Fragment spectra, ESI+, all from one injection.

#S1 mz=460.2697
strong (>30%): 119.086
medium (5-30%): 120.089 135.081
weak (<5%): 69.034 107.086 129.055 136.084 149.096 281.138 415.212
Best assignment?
Low-mass fragments fit 119.086 C9H11+. No confident formula. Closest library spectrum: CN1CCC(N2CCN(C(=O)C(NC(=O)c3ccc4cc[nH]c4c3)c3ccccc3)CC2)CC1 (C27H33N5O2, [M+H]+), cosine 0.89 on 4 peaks; too weak to name it. tR 4.9 min.

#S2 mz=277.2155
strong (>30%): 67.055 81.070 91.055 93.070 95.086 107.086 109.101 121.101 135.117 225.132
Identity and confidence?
Low-mass fragments fit 135.117 C10H15+, 121.101 C9H13+, 109.101 C8H13+, 107.086 C8H11+, 95.086 C7H11+, 93.070 C7H9+, 91.055 C7H7+, 81.070 C6H9+, 67.055 C5H7+. Possible markers: 91.055 (benzyl or tropylium). No confident formula. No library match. tR 5.0 min.

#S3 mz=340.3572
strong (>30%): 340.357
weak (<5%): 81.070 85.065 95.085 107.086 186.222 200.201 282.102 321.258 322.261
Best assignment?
Composition C22H46NO+; not identified further. tR 5.0 min.
Possible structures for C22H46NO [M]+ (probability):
CCCCCCCCCC[N+](C)(C)CCCCCCCCC(C)=O (in silico), p=0.12
something else, p=0.88
Annotated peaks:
81.070 C6H9+
85.065 C5H9O+
95.085 C7H11+
107.086 C8H11+
186.222 C12H28N+
200.201 C12H26NO+
340.357 precursor

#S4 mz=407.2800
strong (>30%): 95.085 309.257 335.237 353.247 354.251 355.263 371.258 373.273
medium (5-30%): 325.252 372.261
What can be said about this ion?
Ion C24H39O5+, likely [M+H]+ of C24H38O5; structure open. Likely class: Steroids and steroid derivatives. tR 5.0 min.
Possible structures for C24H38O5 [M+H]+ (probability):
3-Dehydrocholic acid, CC(CCC(=O)O)C1CCC2C3C(O)CC4CC(=O)CCC4(C)C3CC(O)C12C, p=0.18
6alpha,7alpha-Dihydroxy-3-oxo-5beta-cholan-24-oic Acid, CC(CCC(=O)O)C1CCC2C3C(O)C(O)C4CC(=O)CCC4(C)C3CCC12C, p=0.08
CC(CCC(=O)O)C1CCC2C3C(O)CC4CC(O)CCC4(C)C3C(=O)CC12C, p=0.04
CC(CCC(=O)O)C1CC(=O)C2C3CCC4CC(O)CCC4(C)C3CC(O)C12C, p=0.03
something else, p=0.67
Annotated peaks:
95.085 C7H11+
309.257 C23H33+ (CH6O5 lost)
325.252 C23H33O+ (CH6O4 lost)
335.237 C24H31O+ (H8O4 lost)
353.247 C24H33O2+ (3 H2O lost)
371.258 C24H35O3+ (2 H2O lost)

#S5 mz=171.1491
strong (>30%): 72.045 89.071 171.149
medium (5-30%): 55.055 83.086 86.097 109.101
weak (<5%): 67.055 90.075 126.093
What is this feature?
Ion C9H19N2O+, likely [M+H]+ of C9H18N2O; structure open. tR 5.0 min.
Possible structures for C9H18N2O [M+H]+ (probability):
3-Cyclohexyl-1,1-dimethylurea, CN(C)C(=O)NC1CCCCC1, p=0.16
something else, p=0.84
Annotated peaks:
55.055 C4H7+
67.055 C5H7+
72.045 C3H6NO+ (C6H13N lost)
83.086 C6H11+ (C3H8N2O lost)
86.097 C5H12N+ (C4H7NO lost)
89.071 C3H9N2O+ (C6H10 lost)
109.101 C8H13+ (CH6N2O lost)
171.149 precursor

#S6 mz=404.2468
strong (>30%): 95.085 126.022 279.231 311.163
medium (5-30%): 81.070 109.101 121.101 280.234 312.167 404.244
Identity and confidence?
Tentatively the lipid FA 18:2;O amide of taurine (C20H37NO5S, [M+H]+). tR 5.0 min.
Annotated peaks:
81.070 C6H9+
95.085 C7H11+
109.101 C8H13+
121.101 C9H13+
126.022 C2H8NO3S+
279.231 C18H31O2+
404.244 precursor

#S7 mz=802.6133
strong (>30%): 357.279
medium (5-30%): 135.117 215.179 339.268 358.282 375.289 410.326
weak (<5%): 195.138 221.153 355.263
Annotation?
Tentative composition C48H84NO8+. This ion alone may not settle the call. tR 5.0 min.
Annotated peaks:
135.117 C10H15+
195.138 C12H19O2+
215.179 C16H23+
221.153 C14H21O2+
339.268 C24H35O+
355.263 C24H35O2+
357.279 C24H37O2+
375.289 C24H39O3+
410.326 C24H44NO4+

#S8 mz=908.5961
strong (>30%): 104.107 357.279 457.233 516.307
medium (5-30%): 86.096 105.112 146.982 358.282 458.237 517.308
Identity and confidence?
Tentative composition C52H82N3O10+. This ion alone may not settle the call. tR 5.0 min.
Annotated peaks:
86.096 C5H12N+
104.107 C5H14NO+
357.279 C24H37O2+
457.233 C25H33N2O6+
516.307 C28H42N3O6+

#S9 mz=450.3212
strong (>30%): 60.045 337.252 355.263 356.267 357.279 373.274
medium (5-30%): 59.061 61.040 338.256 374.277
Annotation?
Tentative composition C26H44NO5+. Likely class: Steroids and steroid derivatives. tR 5.1 min.
Annotated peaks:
337.252 C24H33O+
355.263 C24H35O2+ (C2H9NO3 lost)
357.279 C24H37O2+ (C2H7NO3 lost)
373.274 C24H37O3+ (C2H7NO2 lost)

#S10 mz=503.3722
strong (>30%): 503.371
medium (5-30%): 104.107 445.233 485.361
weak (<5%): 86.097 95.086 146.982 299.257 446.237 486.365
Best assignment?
Precursor loses H2O to 485.361. Low-mass fragments fit 104.107 C5H14NO+, 95.086 C7H11+, 86.097 C5H12N+. Possible markers: 104.107 (choline). No confident formula. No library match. tR 5.1 min.

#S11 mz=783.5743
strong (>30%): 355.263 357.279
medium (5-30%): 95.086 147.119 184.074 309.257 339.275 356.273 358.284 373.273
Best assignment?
Tentatively CC(CCC(=O)O)C1CCC2C3C(O)CC4CC(OC(=O)CCC(C)C5CCC6C7C(O)CC8CC(O)CCC8(C)C7CC(O)C56C)CCC4(C)C3CCC12C or a related isomer (C48H78O8, [M+H]+). tR 5.1 min.
Possible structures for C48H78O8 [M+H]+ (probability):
CC(CCC(=O)O)C1CCC2C3C(O)CC4CC(OC(=O)CCC(C)C5CCC6C7C(O)CC8CC(O)CCC8(C)C7CC(O)C56C)CCC4(C)C3CCC12C, p=0.38
CC(CCC(=O)OC1CCC2(C)C(C1)CC(O)C1C2CC(O)C2(C)C(C(C)CCC(=O)O)CCC12)C1CCC2C3CCC4CC(O)CCC4(C)C3CC(O)C12C, p=0.10
CC(CCC(=O)OC1CCC2(C)C(C1)CC(O)C1C2CC(O)C2(C)C(C(C)CCC(=O)O)CCC12)C1CCC2C3C(O)CC4CC(O)CCC4(C)C3CCC12C, p=0.07
something else, p=0.45
Annotated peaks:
95.086 C7H11+
184.074 C9H12O4+•
309.257 C23H33+
355.263 C24H35O2+
356.273 C24H36O2+•
357.279 C24H37O2+
373.273 C24H37O3+

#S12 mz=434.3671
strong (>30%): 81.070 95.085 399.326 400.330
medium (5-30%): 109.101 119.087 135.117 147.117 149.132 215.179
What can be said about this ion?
Low-mass fragments fit 149.132 C11H17+, 147.117 C11H15+, 135.117 C10H15+, 109.101 C8H13+, 95.085 C7H11+, 81.070 C6H9+. No confident formula. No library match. tR 5.1 min.

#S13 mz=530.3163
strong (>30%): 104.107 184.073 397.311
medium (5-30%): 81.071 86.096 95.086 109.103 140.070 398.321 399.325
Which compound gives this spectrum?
Low-mass fragments fit 104.107 C5H14NO+, 95.086 C7H11+, 86.096 C5H12N+, 81.071 C6H9+. Possible markers: 104.107 (choline). No confident formula. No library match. tR 5.1 min.

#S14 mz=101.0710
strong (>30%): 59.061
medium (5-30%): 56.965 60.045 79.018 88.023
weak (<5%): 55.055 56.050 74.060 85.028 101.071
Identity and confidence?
Ion C4H9N2O+, likely [M+H]+ of C4H8N2O; structure open. tR 5.1 min.
Possible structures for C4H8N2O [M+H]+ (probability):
N-(1-aminoethenyl)acetamide, C=C(N)NC(C)=O, p=0.19
N-(methyliminomethyl)acetamide, CN=CNC(C)=O, p=0.07
something else, p=0.74
Annotated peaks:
59.061 C2H7N2+ (C2H2O lost)
60.045 C2H6NO+ (C2H3N lost)
101.071 precursor

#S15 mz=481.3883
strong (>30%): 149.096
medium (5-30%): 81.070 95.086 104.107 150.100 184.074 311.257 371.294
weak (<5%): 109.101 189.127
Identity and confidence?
Low-mass fragments fit 104.107 C5H14NO+, 95.086 C7H11+, 81.070 C6H9+. Possible markers: 104.107 (choline). No confident formula. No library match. tR 5.1 min.

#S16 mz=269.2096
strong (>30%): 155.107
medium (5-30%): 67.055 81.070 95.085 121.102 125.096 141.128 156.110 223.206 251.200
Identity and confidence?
Tentatively the lipid FA 16:2;O (C16H28O3, [M+H]+). tR 5.2 min.
Annotated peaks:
67.055 C5H7+
81.070 C6H9+
95.085 C7H11+
121.102 C9H13+
125.096 C8H13O+
141.128 C9H17O+
155.107 C9H15O2+
223.206 C15H27O+ (CH2O2 lost)
251.200 C16H27O2+ (H2O lost)

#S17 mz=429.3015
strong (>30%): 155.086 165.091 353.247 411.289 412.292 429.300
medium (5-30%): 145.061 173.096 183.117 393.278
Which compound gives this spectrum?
Tentative composition C27H41O4+. tR 5.2 min.
Annotated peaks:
155.086 C12H11+
165.091 C10H13O2+
173.096 C12H13O+
183.117 C14H15+
353.247 C24H33O2+ (C3H8O2 lost)
393.278 C27H37O2+ (2 H2O lost)
411.289 C27H39O3+ (H2O lost)
429.300 precursor

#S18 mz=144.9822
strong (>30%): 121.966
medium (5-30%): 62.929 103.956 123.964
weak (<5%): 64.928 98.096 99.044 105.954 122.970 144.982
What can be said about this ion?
Likely inorganic or metal-containing ion. tR 5.2 min.

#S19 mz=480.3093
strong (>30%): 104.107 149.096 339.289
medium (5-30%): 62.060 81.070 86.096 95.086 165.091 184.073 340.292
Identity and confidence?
Tentative composition C23H47NO7P+. Likely class: Glycerophospholipids. tR 5.2 min.
Annotated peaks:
62.060 C2H8NO+
81.070 C6H9+
86.096 C5H12N+
95.086 C7H11+
104.107 C5H14NO+
149.096 C10H13O+
165.091 C10H13O2+
184.073 C5H15NO4P+
339.289 C21H39O3+

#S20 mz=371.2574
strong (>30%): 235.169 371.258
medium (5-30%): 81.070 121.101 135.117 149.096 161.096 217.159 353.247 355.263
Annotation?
Likely 3-oxochola-4,6-dien-24-oate, CC(CCC(=O)O)C1CCC2C3C=CC4=CC(=O)CCC4(C)C3CCC12C (C24H34O3, [M+H]+). Likely class: Steroids and steroid derivatives. tR 5.2 min.
Possible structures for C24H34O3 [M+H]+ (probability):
3-oxochola-4,6-dien-24-oate, CC(CCC(=O)O)C1CCC2C3C=CC4=CC(=O)CCC4(C)C3CCC12C, p=0.86
C=CCC1CC2=CC(=O)CCC2(C)C2CCC3(C)C(CC(=O)O)CCC3C12, p=0.03
something else, p=0.11
Annotated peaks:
81.070 C6H9+
121.101 C9H13+
135.117 C10H15+
149.096 C10H13O+
161.096 C11H13O+
217.159 C15H21O+
235.169 C15H23O2+
353.247 C24H33O2+ (H2O lost)
371.258 precursor

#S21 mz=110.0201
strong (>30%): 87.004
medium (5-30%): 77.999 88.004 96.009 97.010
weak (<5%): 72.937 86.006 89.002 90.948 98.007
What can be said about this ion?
Probably not a sample metabolite as such: magnesium adduct ion, MgC2H4N3O+. A better scan would help confirm this. tR 5.2 min.

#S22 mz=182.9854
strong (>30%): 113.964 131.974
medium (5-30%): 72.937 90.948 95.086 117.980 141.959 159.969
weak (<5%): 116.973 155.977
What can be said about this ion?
Likely inorganic or metal-containing ion. tR 5.3 min.

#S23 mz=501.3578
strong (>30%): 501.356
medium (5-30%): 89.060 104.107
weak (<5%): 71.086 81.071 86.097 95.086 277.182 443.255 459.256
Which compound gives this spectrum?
Low-mass fragments fit 104.107 C5H14NO+, 95.086 C7H11+, 89.060 C4H9O2+, 86.097 C5H12N+, 81.071 C6H9+, 71.086 C5H11+. Possible markers: 104.107 (choline), 89.060 (polyethylene glycol unit), 86.097 (leucine or isoleucine immonium). No confident formula. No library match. tR 5.3 min.

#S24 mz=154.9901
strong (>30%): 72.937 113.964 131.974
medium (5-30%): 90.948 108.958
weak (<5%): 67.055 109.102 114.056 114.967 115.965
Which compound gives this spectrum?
Likely inorganic or metal-containing ion. tR 5.3 min.

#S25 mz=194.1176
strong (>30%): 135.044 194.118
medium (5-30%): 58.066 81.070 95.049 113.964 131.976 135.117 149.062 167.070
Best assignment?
Ion C11H16NO2+, likely [M+H]+ of C11H15NO2; structure open. tR 5.3 min.
Annotated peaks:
58.066 C3H8N+
81.070 C6H9+
95.049 C6H7O+ (C5H9NO lost)
135.044 C8H7O2+ (C3H9N lost)
135.117 C10H15+ (CHNO2 lost)
194.118 precursor

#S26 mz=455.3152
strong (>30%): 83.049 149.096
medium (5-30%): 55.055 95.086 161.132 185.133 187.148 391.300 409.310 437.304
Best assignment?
Ion C29H43O4+, likely [M+H]+ of C29H42O4; structure open. tR 5.3 min.
Annotated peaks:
55.055 C4H7+
83.049 C5H7O+
95.086 C7H11+
149.096 C10H13O+
161.132 C12H17+
185.133 C14H17+
187.148 C14H19+
391.300 C28H39O+ (CH2O2 + H2O lost)
409.310 C28H41O2+ (CH2O2 lost)
437.304 C29H41O3+ (H2O lost)

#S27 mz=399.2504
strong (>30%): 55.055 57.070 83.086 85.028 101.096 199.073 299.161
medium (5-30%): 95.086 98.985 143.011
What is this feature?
Likely Tri(butoxyethyl)phosphate, CCCCOCCOP(=O)(OCCOCCCC)OCCOCCCC (C18H39O7P, [M+H]+). tR 5.3 min.
Possible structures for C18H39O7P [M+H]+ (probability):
Tri(butoxyethyl)phosphate, CCCCOCCOP(=O)(OCCOCCCC)OCCOCCCC, p=0.85
something else, p=0.15
Annotated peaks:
55.055 C4H7+
57.070 C4H9+ from *CCCC
83.086 C6H11+
85.028 C4H5O2+
95.086 C7H11+
98.985 H4O4P+
101.096 C6H13O+ from *CCOCCCC
143.011 C2H8O5P+
199.073 C6H16O5P+
299.161 C12H28O6P+ from *OP(=O)(OCCOCCCC)OCCOCCCC

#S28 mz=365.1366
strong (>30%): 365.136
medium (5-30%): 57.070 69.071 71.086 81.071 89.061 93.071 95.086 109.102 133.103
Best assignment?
Tentative composition C20H22NaO5+. tR 5.4 min.
Annotated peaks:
57.070 C4H9+
69.071 C5H9+
71.086 C5H11+
81.071 C6H9+
93.071 C7H9+
95.086 C7H11+
365.136 precursor

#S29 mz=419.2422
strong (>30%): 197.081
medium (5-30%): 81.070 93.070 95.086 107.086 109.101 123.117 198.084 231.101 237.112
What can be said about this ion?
Ion C24H35O6+, likely [M+H]+ of C24H34O6; structure open. Likely class: Prenol lipids. tR 5.4 min.
Possible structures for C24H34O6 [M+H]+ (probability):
COC1=C(OC)C(=O)C(CC=C(C)CCC=C(C)CCCC(C)C(=O)O)=C(C)C1=O (in silico), p=0.11
something else, p=0.89
Annotated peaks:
81.070 C6H9+
93.070 C7H9+
95.086 C7H11+
107.086 C8H11+
109.101 C8H13+
123.117 C9H15+
197.081 C10H13O4+
231.101 C14H15O3+
237.112 C13H17O4+

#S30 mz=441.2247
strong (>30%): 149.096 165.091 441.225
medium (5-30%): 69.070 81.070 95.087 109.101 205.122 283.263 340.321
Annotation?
Tentative composition C24H34NaO6+. This ion alone may not settle the call. tR 5.4 min.
Annotated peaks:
69.070 C5H9+
81.070 C6H9+
95.087 C7H11+
109.101 C8H13+
149.096 C10H13O+
165.091 C10H13O2+
205.122 C13H17O2+
441.225 precursor

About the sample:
Source: Mus musculus
Mass spectrometer: Q-Exactive
Preparation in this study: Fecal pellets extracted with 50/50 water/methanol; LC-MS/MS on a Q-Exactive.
Cage: 4
Latitude and longitude as deposited: 32.84 N, 117.26 W
Dose: 8 weeks
Genotype: LDLR knockout
Material: feces
Treatment: room air control
Setting: On counter
Medium: high-fat diet
Extract: 50/50 water/methanol
Time: collection 10
Data set: Mouse Fecal Metabolites
